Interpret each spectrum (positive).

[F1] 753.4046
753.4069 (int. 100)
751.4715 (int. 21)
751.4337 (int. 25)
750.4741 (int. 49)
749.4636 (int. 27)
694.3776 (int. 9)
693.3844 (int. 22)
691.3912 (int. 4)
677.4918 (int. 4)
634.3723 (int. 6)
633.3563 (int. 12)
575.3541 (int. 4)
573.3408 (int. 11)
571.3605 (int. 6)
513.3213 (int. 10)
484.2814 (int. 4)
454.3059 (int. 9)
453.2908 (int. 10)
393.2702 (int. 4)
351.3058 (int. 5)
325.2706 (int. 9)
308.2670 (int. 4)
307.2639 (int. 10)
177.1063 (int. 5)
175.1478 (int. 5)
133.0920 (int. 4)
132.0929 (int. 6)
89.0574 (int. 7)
Mass differences fit C6H12O6 to 573.3408. Observed at 6.7 min.

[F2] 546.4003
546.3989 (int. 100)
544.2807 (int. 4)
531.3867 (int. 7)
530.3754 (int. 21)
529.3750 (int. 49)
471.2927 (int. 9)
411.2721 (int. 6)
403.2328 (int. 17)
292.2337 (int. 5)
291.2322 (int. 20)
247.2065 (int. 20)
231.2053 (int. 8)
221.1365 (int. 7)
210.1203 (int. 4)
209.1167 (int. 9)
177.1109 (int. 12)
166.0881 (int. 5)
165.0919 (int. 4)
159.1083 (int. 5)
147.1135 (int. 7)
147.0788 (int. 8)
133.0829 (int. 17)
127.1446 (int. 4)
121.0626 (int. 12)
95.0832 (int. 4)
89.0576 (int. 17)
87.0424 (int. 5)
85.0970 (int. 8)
The ion is C29H56NO8+. A better scan would help confirm this. Observed at 6.4 min.

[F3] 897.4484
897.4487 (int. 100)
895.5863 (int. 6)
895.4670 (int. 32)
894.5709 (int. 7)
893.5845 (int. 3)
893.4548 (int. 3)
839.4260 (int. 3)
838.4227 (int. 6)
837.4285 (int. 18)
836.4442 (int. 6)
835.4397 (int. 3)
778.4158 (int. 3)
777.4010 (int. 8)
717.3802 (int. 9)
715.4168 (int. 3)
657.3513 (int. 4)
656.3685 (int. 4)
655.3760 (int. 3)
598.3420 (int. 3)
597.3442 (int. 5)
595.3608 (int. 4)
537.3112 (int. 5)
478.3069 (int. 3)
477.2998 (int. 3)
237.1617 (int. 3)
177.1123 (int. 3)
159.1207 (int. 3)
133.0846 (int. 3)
Mass differences fit C6H12O6 to 717.3802. Observed at 6.5 min.

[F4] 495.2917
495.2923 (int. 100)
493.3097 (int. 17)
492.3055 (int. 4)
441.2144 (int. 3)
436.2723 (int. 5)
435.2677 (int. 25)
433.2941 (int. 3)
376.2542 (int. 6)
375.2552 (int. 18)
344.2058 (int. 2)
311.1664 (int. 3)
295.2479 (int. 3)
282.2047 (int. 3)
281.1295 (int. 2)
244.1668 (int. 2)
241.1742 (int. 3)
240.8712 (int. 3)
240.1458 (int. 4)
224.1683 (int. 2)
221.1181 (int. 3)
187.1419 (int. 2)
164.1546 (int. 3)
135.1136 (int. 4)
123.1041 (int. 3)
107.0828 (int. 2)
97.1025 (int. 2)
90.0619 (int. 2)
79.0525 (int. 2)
Mass differences fit C2H4O2 to 435.2677. Best ion formula, uncertain: C25H44NaO8+. Observed at 6.6 min.

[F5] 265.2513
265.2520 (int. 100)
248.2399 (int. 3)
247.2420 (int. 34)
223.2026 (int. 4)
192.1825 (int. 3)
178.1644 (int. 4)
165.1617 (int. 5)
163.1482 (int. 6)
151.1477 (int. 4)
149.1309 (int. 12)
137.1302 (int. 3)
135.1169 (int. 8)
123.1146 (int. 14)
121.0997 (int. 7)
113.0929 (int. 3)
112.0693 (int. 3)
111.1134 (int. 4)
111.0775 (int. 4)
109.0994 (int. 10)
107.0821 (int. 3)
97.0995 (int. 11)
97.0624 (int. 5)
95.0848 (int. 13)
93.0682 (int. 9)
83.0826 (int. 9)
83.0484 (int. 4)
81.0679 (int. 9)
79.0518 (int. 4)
Mass differences fit C3H6 to 223.2026. The ion is C18H33O+. Confidence 1.00. Observed at 6.5 min.

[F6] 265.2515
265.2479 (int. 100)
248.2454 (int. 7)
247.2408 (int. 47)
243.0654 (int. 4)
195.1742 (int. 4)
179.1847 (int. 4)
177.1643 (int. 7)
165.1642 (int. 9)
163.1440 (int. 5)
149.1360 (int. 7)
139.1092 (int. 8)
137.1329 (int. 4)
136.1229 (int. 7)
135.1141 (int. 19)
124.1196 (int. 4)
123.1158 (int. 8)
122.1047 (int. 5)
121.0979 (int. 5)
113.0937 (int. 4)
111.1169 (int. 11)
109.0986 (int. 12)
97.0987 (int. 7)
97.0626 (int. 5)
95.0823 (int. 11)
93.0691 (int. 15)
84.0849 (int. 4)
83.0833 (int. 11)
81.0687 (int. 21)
Mass differences fit H2O to 247.2408. Fragments with one fitting formula: 123.1158 C9H15+, 111.1169 C8H15+, 93.0691 C7H9+, 81.0687 C6H9+. Observed at 6.4 min.

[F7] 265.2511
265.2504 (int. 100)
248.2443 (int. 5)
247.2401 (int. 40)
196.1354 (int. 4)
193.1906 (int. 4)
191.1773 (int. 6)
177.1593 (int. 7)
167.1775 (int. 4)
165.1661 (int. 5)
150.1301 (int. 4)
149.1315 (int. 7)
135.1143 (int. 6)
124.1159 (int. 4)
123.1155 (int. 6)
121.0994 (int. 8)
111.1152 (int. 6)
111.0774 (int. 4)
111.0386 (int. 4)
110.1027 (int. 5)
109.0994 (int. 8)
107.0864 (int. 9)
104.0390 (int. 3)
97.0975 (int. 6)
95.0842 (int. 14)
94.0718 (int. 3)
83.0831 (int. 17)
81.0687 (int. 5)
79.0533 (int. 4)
Mass differences fit H2O to 247.2401. The ion is C18H33O+. Confidence 1.00. Observed at 6.5 min.

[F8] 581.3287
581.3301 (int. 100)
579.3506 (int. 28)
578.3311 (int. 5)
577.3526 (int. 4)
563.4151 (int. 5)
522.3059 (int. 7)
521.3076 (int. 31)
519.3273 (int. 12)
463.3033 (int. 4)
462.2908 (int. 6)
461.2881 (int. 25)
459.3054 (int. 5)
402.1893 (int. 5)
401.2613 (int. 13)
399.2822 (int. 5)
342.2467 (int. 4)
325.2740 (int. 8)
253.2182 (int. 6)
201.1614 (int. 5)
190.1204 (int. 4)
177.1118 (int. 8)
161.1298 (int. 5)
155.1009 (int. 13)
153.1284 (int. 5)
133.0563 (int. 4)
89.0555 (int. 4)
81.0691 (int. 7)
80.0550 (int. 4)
Mass differences fit C2H4O2 to 521.3076, C6H12O6 to 401.2613. Best ion formula, uncertain: C31H49O10+. A better scan would help confirm this. Observed at 6.7 min.

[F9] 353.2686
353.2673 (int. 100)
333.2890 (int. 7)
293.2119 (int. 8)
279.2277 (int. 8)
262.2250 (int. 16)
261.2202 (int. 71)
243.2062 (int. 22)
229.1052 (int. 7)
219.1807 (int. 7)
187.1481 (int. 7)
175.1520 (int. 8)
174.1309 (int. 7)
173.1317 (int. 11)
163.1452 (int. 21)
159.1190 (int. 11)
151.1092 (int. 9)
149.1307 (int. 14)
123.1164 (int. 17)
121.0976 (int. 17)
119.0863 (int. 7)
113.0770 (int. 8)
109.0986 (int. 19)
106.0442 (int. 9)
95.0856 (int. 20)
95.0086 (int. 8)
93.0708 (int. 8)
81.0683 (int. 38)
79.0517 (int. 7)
A weak lead: MG 18:3, C21H36O4, [M+H]+. Observed at 6.5 min.

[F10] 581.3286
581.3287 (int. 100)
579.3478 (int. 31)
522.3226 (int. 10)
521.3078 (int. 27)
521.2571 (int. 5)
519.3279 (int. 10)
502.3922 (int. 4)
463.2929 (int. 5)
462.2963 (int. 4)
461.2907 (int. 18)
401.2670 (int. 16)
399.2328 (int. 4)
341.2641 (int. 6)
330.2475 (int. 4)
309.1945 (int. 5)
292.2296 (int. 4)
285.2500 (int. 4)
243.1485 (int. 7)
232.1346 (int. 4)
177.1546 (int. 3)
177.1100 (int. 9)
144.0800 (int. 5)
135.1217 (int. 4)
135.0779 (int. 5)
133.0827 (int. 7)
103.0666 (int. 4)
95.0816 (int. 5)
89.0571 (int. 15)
Best ion formula, uncertain: C29H50NaO10+. A better scan would help confirm this. Observed at 6.7 min.

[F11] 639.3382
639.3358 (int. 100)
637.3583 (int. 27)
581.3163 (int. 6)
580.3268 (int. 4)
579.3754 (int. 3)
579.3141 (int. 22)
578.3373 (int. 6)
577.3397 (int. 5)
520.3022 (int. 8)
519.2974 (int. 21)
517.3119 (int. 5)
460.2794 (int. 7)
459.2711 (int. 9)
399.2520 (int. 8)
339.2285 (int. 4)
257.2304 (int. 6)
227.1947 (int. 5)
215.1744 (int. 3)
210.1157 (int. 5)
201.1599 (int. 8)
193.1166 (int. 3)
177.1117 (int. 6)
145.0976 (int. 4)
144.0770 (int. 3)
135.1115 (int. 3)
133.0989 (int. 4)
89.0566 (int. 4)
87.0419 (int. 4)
Mass differences fit C2H4O2 to 579.3141, C6H12O6 to 459.2711. Observed at 6.5 min.

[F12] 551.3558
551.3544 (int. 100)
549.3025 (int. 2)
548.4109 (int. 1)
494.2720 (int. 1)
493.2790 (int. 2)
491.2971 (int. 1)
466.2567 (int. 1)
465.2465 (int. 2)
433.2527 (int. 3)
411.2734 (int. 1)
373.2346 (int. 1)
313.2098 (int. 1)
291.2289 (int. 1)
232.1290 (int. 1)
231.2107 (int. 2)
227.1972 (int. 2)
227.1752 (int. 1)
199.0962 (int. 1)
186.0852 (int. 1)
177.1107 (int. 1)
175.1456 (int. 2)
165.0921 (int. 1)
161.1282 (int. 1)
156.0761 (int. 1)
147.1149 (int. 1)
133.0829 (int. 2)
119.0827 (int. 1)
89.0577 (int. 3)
Best ion formula, uncertain: C31H51O8+. A better scan would help confirm this. Confidence 0.81. Observed at 6.4 min.

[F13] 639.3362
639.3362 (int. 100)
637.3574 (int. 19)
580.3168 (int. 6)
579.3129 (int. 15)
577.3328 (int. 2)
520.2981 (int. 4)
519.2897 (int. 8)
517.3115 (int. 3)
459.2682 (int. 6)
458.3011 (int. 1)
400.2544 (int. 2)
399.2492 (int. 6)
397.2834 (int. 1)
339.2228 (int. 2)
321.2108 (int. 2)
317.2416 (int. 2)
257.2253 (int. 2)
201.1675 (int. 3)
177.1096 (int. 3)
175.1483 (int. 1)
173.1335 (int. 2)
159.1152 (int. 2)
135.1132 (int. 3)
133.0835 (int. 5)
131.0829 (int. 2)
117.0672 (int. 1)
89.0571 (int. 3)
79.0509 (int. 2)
Mass differences fit C2H4O2 to 579.3129, C6H12O6 to 459.2682. Fragments with one fitting formula: 159.1152 C12H15+. Observed at 6.5 min.

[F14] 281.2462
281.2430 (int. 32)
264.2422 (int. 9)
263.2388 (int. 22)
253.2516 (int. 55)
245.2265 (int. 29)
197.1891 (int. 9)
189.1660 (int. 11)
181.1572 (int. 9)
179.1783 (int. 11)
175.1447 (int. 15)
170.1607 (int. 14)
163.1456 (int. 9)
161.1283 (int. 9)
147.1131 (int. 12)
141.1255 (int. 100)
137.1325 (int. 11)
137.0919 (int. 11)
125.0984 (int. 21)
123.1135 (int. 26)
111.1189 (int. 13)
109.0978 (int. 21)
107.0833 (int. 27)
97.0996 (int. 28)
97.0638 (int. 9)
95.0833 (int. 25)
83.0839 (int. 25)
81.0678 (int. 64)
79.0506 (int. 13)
The ion is C18H33O2+. A better scan would help confirm this. Observed at 6.6 min.

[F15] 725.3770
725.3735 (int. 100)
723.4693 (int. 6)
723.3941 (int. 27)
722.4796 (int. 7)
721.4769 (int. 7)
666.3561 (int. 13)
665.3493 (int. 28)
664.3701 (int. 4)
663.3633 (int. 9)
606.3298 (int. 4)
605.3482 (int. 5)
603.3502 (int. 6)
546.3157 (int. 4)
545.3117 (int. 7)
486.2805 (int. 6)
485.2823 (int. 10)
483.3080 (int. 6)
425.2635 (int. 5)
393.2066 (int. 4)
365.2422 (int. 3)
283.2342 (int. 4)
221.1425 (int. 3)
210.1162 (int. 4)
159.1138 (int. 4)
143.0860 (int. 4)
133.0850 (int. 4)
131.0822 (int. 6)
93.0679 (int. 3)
Mass differences fit C2H4O2 to 665.3493, C6H12O6 to 545.3117. Observed at 6.5 min.

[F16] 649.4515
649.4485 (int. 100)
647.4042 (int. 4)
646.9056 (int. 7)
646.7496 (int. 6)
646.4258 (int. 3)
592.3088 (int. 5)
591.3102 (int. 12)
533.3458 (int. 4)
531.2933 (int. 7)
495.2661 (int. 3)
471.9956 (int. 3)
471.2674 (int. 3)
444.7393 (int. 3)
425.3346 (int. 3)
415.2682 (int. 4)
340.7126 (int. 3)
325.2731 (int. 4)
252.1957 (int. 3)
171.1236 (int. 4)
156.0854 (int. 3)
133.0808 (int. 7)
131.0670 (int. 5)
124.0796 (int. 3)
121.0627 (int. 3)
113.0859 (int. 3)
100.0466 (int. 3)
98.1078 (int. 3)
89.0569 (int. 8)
Best ion formula, uncertain: C32H66NaO11+. A better scan would help confirm this. Observed at 6.5 min.

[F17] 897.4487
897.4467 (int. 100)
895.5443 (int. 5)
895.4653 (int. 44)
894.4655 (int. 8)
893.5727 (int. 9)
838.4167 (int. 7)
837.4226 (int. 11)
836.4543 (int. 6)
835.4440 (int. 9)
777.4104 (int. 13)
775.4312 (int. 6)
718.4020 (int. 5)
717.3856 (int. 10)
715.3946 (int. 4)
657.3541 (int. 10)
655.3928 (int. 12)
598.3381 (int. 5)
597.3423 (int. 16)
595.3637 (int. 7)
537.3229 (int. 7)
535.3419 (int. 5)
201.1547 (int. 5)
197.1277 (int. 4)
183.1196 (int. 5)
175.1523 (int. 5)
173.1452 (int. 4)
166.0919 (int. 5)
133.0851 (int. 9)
Mass differences fit C2H4O2 to 837.4226, C6H12O6 to 717.3856. Observed at 6.5 min.

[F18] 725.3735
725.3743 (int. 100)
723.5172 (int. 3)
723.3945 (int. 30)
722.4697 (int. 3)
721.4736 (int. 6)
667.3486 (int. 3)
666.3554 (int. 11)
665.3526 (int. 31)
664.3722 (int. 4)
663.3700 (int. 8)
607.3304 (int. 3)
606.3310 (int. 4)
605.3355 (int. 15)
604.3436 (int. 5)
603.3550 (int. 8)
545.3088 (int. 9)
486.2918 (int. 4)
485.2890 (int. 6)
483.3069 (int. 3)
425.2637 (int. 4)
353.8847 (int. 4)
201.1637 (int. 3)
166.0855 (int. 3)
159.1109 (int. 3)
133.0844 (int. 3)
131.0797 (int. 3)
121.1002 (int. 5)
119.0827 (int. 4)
Mass differences fit C6H12O6 to 545.3088. Fragments with one fitting formula: 131.0797 C5H11N2O2+, 121.1002 C9H13+. Observed at 6.6 min.

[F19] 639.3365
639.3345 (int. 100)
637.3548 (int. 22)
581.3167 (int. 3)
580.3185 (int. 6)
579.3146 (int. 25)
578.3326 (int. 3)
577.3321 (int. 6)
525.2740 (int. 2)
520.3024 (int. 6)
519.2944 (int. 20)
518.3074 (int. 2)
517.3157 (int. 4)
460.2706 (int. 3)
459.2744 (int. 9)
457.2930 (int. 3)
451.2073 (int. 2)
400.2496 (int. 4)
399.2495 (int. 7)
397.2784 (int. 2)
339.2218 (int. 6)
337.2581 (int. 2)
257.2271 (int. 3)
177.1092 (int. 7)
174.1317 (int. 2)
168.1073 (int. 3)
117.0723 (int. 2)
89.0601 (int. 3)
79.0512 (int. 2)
Mass differences fit C2H4O2 to 579.3146. Best ion formula, uncertain: C31H52NaO12+. A better scan would help confirm this. Confidence 0.77. Observed at 6.5 min.

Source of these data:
Organism: Homo sapiens
Acquired on: maXis impact HD
Sample: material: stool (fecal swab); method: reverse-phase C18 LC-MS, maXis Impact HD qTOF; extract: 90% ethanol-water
Data set: American Gut Phase 1 - Metabolomics
MassIVE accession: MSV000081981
